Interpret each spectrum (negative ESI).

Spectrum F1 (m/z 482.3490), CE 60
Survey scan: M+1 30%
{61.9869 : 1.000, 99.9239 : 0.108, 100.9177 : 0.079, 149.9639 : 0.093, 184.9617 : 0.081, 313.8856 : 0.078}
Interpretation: Best ion formula, uncertain: C27H48NO6-. A better scan would help confirm this. RT = 11.4 min

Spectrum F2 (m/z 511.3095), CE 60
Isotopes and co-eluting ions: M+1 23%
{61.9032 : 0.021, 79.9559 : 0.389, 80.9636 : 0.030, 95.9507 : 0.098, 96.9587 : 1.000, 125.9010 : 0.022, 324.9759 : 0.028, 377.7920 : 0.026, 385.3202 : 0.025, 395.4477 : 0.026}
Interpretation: Ion formula C28H47O6S-; adduct and structure open. This ion alone may not settle the call. RT = 11.4 min

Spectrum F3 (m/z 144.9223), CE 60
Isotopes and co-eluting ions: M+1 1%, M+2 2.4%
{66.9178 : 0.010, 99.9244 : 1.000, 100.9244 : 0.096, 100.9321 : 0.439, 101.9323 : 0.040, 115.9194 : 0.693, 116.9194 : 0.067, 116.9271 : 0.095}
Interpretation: Likely inorganic or metal-containing ion. RT = 11.5 min

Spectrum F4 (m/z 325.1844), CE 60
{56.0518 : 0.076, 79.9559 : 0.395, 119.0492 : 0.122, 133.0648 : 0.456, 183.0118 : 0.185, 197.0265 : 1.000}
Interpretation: Best ion formula, uncertain: C18H29O3S-. A better scan would help confirm this. RT = 11.5 min

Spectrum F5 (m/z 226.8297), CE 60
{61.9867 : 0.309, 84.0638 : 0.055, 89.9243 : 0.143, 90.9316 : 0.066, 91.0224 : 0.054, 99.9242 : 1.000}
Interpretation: Likely inorganic or metal-containing ion. RT = 11.5 min

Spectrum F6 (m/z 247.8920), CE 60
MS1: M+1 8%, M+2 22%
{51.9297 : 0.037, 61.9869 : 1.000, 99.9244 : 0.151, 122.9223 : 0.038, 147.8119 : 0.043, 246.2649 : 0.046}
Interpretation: Likely inorganic or metal-containing ion. RT = 11.5 min

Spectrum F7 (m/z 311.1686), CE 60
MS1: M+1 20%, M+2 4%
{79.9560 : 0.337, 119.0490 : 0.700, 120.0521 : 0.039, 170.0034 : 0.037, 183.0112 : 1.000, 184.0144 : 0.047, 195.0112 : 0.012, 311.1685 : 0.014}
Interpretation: Ion formula C17H27O3S-; adduct and structure open. A better scan would help confirm this. RT = 11.6 min

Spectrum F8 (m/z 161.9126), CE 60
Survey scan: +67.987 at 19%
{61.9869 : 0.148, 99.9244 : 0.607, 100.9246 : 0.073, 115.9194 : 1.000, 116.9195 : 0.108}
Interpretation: Likely inorganic or metal-containing ion. RT = 11.6 min

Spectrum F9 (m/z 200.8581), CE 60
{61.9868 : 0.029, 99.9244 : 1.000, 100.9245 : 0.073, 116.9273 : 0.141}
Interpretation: Likely inorganic or metal-containing ion. RT = 11.6 min

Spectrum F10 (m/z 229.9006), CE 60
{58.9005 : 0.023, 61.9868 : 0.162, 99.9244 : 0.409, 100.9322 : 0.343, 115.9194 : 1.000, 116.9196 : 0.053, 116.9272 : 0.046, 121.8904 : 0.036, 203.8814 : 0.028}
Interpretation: Likely inorganic or metal-containing ion. RT = 11.6 min

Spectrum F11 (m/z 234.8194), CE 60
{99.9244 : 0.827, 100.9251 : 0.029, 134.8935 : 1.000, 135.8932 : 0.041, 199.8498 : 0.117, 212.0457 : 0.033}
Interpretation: Likely inorganic or metal-containing ion. RT = 11.6 min

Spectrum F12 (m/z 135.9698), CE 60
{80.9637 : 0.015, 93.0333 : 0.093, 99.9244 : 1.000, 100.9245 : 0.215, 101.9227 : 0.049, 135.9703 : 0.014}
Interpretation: Likely inorganic or metal-containing ion. The spectrum may be mixed. RT = 11.6 min

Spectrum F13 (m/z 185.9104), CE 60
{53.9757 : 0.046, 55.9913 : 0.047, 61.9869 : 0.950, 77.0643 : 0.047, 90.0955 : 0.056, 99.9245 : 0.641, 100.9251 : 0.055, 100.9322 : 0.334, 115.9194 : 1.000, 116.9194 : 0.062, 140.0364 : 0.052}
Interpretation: Likely inorganic or metal-containing ion. RT = 11.7 min

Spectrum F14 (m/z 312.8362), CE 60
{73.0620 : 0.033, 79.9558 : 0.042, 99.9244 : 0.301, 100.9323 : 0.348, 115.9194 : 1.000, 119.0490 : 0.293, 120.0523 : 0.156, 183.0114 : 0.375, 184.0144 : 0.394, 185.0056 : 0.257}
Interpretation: Likely inorganic or metal-containing ion. A better scan would help confirm this. RT = 11.7 min

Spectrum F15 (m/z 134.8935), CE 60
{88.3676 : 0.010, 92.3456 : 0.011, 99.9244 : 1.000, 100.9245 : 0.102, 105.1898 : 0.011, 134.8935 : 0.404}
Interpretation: Likely inorganic or metal-containing ion. A better scan would help confirm this. RT = 11.7 min

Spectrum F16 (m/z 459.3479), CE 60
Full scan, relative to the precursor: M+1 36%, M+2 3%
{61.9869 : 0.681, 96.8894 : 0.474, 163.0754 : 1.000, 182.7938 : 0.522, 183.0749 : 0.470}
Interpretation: Best ion formula, uncertain: C29H47O4-. A better scan would help confirm this. Some main peaks are unassigned, so the spectrum may be mixed. RT = 11.7 min

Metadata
Instrument: Thermo Q Exactive Orbitrap
Sample: run type: pooled QC; material: Feces; duration: 2 weeks; chromatography: Reversed phase; ACQUITY UPLC HSS T3 (100 x 2.1mm, 1.8um)
Data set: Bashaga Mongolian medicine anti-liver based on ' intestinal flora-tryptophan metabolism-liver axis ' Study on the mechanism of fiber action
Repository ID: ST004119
